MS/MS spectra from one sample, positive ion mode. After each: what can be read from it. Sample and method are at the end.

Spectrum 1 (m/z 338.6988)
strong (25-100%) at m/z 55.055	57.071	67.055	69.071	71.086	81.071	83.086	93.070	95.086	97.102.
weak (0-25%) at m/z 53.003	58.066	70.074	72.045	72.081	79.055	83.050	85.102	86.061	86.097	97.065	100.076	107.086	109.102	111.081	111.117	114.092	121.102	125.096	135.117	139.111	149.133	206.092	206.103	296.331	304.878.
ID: Small ions: 135.117 C10H15+, 125.096 C8H13O+, 121.102 C9H13+, 114.092 C6H12NO+, 111.117 C8H15+, 111.081 C7H11O+, 109.102 C8H13+, 107.086 C8H11+, 100.076 C5H10NO+, 97.102 C7H13+, 97.065 C6H9O+, 95.086 C7H11+, 93.070 C7H9+, 86.061 C4H8NO+, 85.102 C6H13+, 83.086 C6H11+, 83.050 C5H7O+, 81.071 C6H9+, 79.055 C6H7+, 72.081 C4H10N+, 72.045 C3H6NO+, 71.086 C5H11+, 69.071 C5H9+, 67.055 C5H7+. Formula: undetermined. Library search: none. The spectrum may be mixed. Observed at 853 s. CE 55.

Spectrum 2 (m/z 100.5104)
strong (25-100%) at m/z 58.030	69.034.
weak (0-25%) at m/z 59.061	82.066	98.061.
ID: Formula: undetermined. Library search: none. The spectrum may be mixed. Observed at 859 s. CE 55.

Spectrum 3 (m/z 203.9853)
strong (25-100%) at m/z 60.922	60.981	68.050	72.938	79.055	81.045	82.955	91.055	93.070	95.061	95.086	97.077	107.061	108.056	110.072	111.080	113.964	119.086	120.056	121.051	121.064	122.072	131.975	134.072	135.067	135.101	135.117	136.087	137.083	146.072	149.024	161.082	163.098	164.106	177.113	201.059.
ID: Formula: undetermined. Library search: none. Observed at 860 s. CE 55.

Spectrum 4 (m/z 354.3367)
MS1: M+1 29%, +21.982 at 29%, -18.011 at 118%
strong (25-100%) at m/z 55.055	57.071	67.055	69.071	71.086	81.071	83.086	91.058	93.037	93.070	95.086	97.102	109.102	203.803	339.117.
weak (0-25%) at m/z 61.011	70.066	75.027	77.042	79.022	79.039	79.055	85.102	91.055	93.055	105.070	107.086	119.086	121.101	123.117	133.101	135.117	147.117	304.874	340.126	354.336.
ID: Ion C22H44NO2+, likely [M+NH4]+ of C22H40O2; structure open. Confidence 0.84. Observed at 860 s. CE 55.
Peak formulas, by exact mass: 55.055: C4H7+; 57.071: C4H9+; 67.055: C5H7+; 69.071: C5H9+; 71.086: C5H11+; 79.055: C6H7+; 81.071: C6H9+; 83.086: C6H11+; 85.102: C6H13+; 91.055: C7H7+; 93.070: C7H9+; 95.086: C7H11+; 97.102: C7H13+; 105.070: C8H9+; 107.086: C8H11+; 109.102: C8H13+; 119.086: C9H11+; 121.101: C9H13+; 123.117: C9H15+; 133.101: C10H13+; 135.117: C10H15+; 147.117: C11H15+; 354.336: C22H44NO2+ (precursor)

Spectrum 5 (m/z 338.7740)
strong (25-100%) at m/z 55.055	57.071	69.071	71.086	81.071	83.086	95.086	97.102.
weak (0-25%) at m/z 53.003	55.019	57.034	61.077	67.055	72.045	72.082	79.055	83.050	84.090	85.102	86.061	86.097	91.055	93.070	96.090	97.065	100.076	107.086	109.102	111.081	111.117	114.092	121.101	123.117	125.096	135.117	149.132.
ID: Small ions: 125.096 C8H13O+, 121.101 C9H13+, 114.092 C6H12NO+, 111.117 C8H15+, 111.081 C7H11O+, 109.102 C8H13+, 107.086 C8H11+, 100.076 C5H10NO+, 97.102 C7H13+, 97.065 C6H9O+, 95.086 C7H11+, 93.070 C7H9+, 91.055 C7H7+, 86.061 C4H8NO+, 85.102 C6H13+, 83.086 C6H11+, 83.050 C5H7O+, 81.071 C6H9+, 79.055 C6H7+, 72.082 C4H10N+, 71.086 C5H11+, 69.071 C5H9+, 67.055 C5H7+. Formula: undetermined. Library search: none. The spectrum may be mixed. Observed at 861 s. CE 55.

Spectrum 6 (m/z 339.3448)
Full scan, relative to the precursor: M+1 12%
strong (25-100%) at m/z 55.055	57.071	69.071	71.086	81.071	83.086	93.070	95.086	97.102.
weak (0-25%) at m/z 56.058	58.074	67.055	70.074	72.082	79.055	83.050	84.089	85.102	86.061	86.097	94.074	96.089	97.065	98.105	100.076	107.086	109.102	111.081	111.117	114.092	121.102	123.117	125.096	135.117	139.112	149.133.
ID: [M+H]+ of FA 22:1 amide, C22H43NO. The selected precursor is its M+1 isotope peak. Confidence 0.91. Observed at 861 s. CE 55.

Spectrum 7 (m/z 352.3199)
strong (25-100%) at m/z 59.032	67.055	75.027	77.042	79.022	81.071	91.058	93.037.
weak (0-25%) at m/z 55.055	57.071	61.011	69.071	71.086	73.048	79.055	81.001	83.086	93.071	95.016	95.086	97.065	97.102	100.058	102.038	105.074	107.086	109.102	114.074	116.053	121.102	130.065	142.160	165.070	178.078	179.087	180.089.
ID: Small ions: 142.160 C9H20N+, 121.102 C9H13+, 109.102 C8H13+, 97.102 C7H13+, 95.086 C7H11+, 93.071 C7H9+, 83.086 C6H11+, 81.071 C6H9+, 79.055 C6H7+, 71.086 C5H11+, 69.071 C5H9+, 67.055 C5H7+. Formula: undetermined. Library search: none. The spectrum may be mixed. Observed at 862 s. CE 55.

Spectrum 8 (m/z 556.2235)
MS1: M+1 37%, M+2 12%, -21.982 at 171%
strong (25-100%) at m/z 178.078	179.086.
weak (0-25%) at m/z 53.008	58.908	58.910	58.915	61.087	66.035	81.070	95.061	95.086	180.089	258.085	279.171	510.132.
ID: Small ions: 95.086 C7H11+, 95.061 C5H7N2+. Formula: undetermined. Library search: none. Observed at 862 s. CE 55.

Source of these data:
Organism: Bacteroides fragilis
Instrument: Thermo Q-Exactive HF
Preparation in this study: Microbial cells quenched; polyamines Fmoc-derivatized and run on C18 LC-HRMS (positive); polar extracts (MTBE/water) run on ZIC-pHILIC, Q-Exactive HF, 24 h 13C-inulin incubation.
Run details: treatment: 13C-labelled inulin tracer; material: microbial cells; strain: ATCC 25285; time: 24 h; method: Fmoc-derivatization-LC-HRMS
Study: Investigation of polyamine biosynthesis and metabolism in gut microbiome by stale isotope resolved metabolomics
